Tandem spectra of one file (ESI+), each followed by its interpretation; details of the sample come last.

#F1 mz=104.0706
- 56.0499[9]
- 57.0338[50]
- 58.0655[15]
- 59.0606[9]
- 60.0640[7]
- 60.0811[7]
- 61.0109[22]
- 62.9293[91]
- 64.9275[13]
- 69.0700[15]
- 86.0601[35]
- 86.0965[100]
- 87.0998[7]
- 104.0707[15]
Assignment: Ion C4H10NO2+, likely [M+H]+ of C4H9NO2; structure open. Much of the strong signal is not assigned to this ion. Eluted at 5.0 min.

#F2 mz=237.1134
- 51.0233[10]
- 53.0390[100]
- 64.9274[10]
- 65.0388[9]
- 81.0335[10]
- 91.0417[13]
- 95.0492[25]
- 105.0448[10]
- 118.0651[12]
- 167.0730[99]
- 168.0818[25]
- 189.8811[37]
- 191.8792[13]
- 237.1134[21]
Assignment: Small ions: 118.0651 C8H8N+, 105.0448 C6H5N2+, 95.0492 C6H7O+, 81.0335 C5H5O+, 65.0388 C5H5+, 53.0390 C4H5+, 51.0233 C4H3+. No confident formula. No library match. Eluted at 5.0 min.

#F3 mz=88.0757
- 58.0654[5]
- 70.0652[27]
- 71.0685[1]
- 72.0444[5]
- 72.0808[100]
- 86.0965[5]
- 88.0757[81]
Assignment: Ion C4H10NO+, likely [M+H]+ of C4H9NO; structure open. Eluted at 5.2 min.

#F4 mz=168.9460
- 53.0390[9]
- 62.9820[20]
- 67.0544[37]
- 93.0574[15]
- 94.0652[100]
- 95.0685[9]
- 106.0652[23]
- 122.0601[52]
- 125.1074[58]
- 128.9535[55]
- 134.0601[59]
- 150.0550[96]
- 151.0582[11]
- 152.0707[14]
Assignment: No confident formula. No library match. Eluted at 5.3 min.

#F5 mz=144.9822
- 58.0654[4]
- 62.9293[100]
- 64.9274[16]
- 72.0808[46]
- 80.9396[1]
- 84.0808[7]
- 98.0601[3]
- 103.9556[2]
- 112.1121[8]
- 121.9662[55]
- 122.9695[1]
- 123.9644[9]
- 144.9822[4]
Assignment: No confident formula. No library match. Eluted at 5.3 min.

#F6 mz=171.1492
- 55.0546[6] = C4H7+
- 57.0576[4]
- 67.0544[3]
- 72.0444[16] = C3H6NO+ (loss of C6H13N)
- 83.0855[4] = C6H11+ (loss of C3H8N2O)
- 84.0808[9] = C5H10N+ (loss of C4H9NO)
- 89.0710[3]
- 93.0573[3]
- 108.0808[9] = C7H10N+ (loss of C2H9NO)
- 125.1074[100] = C7H13N2+ (loss of C2H6O)
- 126.1107[8]
- 134.0601[10]
- 152.0707[3]
- 154.0863[2]
Assignment: Ion C9H19N2O+, likely [M+H]+ of C9H18N2O; structure open. Estimated probability 0.82. Eluted at 5.3 min.

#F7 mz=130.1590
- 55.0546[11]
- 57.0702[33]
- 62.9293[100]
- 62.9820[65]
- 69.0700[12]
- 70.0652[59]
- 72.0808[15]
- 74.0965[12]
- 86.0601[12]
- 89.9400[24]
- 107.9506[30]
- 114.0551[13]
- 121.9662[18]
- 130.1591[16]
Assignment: Ion formula probably C8H20N+. Much of the strong signal is not assigned to this ion. Eluted at 5.3 min.

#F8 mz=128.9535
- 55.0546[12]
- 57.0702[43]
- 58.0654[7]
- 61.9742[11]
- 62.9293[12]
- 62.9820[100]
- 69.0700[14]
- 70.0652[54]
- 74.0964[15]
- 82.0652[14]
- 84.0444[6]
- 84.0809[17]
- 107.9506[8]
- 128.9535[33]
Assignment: No confident formula. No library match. Eluted at 5.3 min.

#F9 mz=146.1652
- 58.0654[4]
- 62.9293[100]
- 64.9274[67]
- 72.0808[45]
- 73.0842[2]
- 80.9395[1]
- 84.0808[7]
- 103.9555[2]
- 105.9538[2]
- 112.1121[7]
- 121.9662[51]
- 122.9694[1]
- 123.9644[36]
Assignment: Composition C7H20N3+; not identified further. Much of the strong signal is not assigned to this ion. Eluted at 5.4 min.

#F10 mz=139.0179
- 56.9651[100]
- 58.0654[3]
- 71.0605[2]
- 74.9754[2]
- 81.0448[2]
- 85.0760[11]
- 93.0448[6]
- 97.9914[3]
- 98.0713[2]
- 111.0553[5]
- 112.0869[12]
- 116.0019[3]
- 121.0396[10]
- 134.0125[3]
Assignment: No confident formula. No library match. Eluted at 5.4 min.

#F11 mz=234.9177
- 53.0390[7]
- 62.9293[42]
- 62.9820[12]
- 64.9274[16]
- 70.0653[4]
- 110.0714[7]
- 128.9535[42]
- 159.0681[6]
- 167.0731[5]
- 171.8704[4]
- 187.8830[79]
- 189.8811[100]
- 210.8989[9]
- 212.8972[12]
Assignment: Likely inorganic or metal-containing ion. Estimated probability 0.80. Eluted at 5.4 min.

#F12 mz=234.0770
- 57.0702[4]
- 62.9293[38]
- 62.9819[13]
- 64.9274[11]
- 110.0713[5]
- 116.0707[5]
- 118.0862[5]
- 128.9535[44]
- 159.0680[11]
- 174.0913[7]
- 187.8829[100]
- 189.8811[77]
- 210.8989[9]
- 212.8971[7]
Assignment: Composition C7H17NNaO4S+; not identified further. This ion alone may not settle the call. Much of the strong signal is not assigned to this ion. Eluted at 5.4 min.

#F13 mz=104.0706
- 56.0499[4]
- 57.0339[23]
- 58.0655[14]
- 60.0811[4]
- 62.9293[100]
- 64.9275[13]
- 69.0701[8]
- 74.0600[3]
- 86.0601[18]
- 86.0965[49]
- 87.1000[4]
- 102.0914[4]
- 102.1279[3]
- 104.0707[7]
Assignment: Ion C4H10NO2+, likely [M+H]+ of C4H9NO2; structure open. Much of the strong signal is not assigned to this ion. Eluted at 5.5 min.

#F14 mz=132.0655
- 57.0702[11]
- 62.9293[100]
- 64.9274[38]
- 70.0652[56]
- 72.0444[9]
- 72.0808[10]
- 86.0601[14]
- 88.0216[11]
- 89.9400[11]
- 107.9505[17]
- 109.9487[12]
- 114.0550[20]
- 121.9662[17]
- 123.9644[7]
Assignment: Ion C5H10NO3+, likely [M+H]+ of C5H9NO3; structure open. Much of the strong signal is not assigned to this ion. Eluted at 5.6 min.

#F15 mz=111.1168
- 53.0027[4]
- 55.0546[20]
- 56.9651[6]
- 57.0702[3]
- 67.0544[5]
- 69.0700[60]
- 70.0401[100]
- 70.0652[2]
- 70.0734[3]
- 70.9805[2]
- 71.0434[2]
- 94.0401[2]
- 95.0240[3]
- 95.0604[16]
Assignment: Composition C8H15+; not identified further. Much of the strong signal is not assigned to this ion. Eluted at 5.6 min.

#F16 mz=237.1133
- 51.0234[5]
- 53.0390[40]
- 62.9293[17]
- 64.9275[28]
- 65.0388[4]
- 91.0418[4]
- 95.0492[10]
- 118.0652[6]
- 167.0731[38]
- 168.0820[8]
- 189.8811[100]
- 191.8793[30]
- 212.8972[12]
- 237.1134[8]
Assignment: Small ions: 95.0492 C6H7O+, 53.0390 C4H5+. No confident formula. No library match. Eluted at 5.6 min.

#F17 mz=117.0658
- 55.0546[5]
- 57.0450[53] = C2H5N2+ (loss of C2H4O2)
- 58.0291[10] = C2H4NO+ (loss of C2H5NO)
- 58.0654[12] = C3H8N+ (loss of CHNO2)
- 59.0494[7]
- 60.0447[22] = C2H6NO+ (loss of C2H3NO)
- 70.0652[100]
- 71.0686[6]
- 72.0445[12] = C3H6NO+ (loss of CH3NO)
- 72.0808[17]
- 85.0397[13] = C3H5N2O+ (loss of CH4O)
- 88.0757[6]
- 89.0710[20] = C3H9N2O+ (loss of CO)
- 90.0371[4]
Assignment: Ion C4H9N2O2+, likely [M+H]+ of C4H8N2O2; structure open. Estimated probability 0.93. Eluted at 5.7 min.
Possible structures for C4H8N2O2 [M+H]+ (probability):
COC1NCC(=O)N1 (in silico): 0.07
COC1NC(=O)C1N (in silico): 0.05
other: 0.88

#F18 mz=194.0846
- 55.0546[9] = C4H7+
- 56.0498[20] = C3H6N+
- 58.0654[9] = C3H8N+
- 59.0494[64] = C3H7O+
- 70.0652[26] = C4H8N+
- 71.0730[13]
- 72.0808[27] = C4H10N+
- 79.0543[9] = C6H7+
- 81.0699[12] = C6H9+
- 96.0808[8] = C6H10N+ (loss of CH6O3S)
- 98.0965[100] = C6H12N+ (loss of CH4O3S)
- 99.0998[16]
- 116.1070[9] = C6H14NO+ (loss of CH2O2S)
- 156.1384[6]
Assignment: Ion C7H16NO3S+, likely [M+H]+ of C7H15NO3S; structure open. Estimated probability 0.78. Eluted at 5.7 min.

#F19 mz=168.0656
- 53.0390[9] = C4H5+
- 62.9820[33]
- 67.0544[39] = C5H7+
- 83.0604[15]
- 94.0652[96] = C6H8N+ (loss of C2H2O3)
- 106.0652[21] = C7H8N+ (loss of CH2O3)
- 122.0601[46] = C7H8NO+ (loss of CH2O2)
- 124.0870[97]
- 125.0903[16]
- 128.9535[86]
- 134.0601[25]
- 150.0551[100] = C8H8NO2+ (loss of H2O)
- 151.0584[11]
- 168.0655[18] = C8H10NO3+ (precursor)
Assignment: [M+H]+ of C8H9NO3; a weak lead is Pyridoxal, Cc1ncc(CO)c(C=O)c1O or something close to it. Estimated probability 0.60. Eluted at 5.7 min.
Possible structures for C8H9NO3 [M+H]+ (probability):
Pyridoxal, Cc1ncc(CO)c(C=O)c1O: 0.26
other: 0.74

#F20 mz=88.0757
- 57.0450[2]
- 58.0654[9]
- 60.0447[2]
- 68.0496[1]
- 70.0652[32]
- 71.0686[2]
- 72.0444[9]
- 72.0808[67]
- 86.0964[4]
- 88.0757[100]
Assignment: Composition C4H10NO+; not identified further. Possibly formed in the source. Eluted at 5.8 min.

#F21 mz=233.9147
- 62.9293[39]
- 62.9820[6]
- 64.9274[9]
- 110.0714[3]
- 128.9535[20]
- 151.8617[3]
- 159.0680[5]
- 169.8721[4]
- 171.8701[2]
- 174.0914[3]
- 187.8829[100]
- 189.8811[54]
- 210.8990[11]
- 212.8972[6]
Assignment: Likely inorganic or metal-containing ion. Estimated probability 0.80. Eluted at 6.0 min.

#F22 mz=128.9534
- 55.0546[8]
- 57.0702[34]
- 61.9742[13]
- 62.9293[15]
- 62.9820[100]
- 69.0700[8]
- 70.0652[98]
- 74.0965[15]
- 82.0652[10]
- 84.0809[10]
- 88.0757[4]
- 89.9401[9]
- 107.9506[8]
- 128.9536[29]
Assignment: No confident formula. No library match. Eluted at 6.1 min.

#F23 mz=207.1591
- 55.0546[37] = C4H7+
- 56.0498[8]
- 57.0702[100] = C4H9+
- 58.0735[4]
- 59.0494[11] = C3H7O+
- 68.0496[5]
- 70.0652[7]
- 74.0237[7]
- 74.0601[6]
- 89.0597[41] = C4H9O2+
- 91.0542[4]
- 98.0601[31]
- 128.9535[4]
- 146.1176[17]
Assignment: Ion C10H23O4+, likely [M+H]+ of C10H22O4; structure open. A better scan would help confirm this. Estimated probability 0.93. Eluted at 6.1 min.
Possible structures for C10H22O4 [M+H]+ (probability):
Triethylene glycol monobutyl ether, CCCCOCCOCCOCCO: 0.44
other: 0.56

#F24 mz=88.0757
- 56.0498[1]
- 57.0451[1]
- 58.0654[10] = C3H8N+ (loss of CH2O)
- 60.0447[1]
- 62.9293[1]
- 68.0496[1]
- 70.0652[33] = C4H8N+ (loss of H2O)
- 71.0685[1]
- 72.0445[11] = C3H6NO+ (loss of CH4)
- 72.0808[43]
- 86.0601[1]
- 86.0965[3]
- 88.0757[100] = C4H10NO+ (precursor)
Assignment: Composition C4H10NO+; not identified further. Possibly formed in the source. Estimated probability 1.00. Eluted at 6.2 min.

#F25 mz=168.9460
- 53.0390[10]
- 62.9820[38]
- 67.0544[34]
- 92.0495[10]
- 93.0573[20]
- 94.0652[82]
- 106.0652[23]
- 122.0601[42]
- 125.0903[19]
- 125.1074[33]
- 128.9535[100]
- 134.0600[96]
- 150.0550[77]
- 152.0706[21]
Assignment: No confident formula. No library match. Eluted at 6.2 min.

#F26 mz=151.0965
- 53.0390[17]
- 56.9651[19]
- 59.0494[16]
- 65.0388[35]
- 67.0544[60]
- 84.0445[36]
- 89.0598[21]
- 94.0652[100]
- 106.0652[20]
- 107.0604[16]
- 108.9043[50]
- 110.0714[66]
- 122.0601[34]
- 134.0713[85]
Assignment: Ion formula probably C6H15O4+. The call may need more than this one scan. Much of the strong signal is not assigned to this ion. Eluted at 6.3 min.

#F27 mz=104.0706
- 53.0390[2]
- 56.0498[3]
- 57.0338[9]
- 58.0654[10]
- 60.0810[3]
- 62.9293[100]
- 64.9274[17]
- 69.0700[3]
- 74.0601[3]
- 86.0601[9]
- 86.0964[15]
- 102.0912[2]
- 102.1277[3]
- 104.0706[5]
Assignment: Ion C4H10NO2+, likely [M+H]+ of C4H9NO2; structure open. Much of the strong signal is not assigned to this ion. Eluted at 6.3 min.

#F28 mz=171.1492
- 55.0546[16] = C4H7+
- 57.0576[3]
- 67.0544[5] = C5H7+
- 72.0444[46] = C3H6NO+ (loss of C6H13N)
- 83.0855[10] = C6H11+ (loss of C3H8N2O)
- 84.0808[9] = C5H10N+ (loss of C4H9NO)
- 89.0710[9] = C3H9N2O+ (loss of C6H10)
- 93.0574[8]
- 108.0808[9] = C7H10N+ (loss of C2H9NO)
- 125.1074[100] = C7H13N2+ (loss of C2H6O)
- 126.1107[7]
- 134.0600[29]
- 135.0632[3]
- 152.0707[6]
Assignment: Ion C9H19N2O+, likely [M+H]+ of C9H18N2O; structure open. Estimated probability 0.77. Eluted at 6.3 min.

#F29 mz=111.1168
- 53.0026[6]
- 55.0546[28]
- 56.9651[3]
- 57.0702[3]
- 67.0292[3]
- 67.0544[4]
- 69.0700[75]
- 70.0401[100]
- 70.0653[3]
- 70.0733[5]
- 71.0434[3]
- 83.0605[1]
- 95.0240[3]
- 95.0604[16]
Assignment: Composition C8H15+; not identified further. Eluted at 6.3 min.

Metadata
Sample origin: Escherichia coli
Instrument: Exactive (Thermo Scientific)
Dataset: MetaboLights MTBLS464 - GNPS Untargeted Metabolomics To Ascertain Antibiotic Modes of Action
